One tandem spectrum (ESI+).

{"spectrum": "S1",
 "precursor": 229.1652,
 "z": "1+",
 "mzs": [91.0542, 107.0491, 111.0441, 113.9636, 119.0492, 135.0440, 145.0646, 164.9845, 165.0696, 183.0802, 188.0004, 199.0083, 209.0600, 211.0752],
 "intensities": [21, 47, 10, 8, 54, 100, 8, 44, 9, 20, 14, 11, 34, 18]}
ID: Best ion formula, uncertain: C10H21N4O2+. The call may need more than this one scan. Some main peaks are unassigned, so the spectrum may be mixed. Retention 3.6 min.

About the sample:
Organism: Ovis aries
Instrument: Q Exactive
Preparation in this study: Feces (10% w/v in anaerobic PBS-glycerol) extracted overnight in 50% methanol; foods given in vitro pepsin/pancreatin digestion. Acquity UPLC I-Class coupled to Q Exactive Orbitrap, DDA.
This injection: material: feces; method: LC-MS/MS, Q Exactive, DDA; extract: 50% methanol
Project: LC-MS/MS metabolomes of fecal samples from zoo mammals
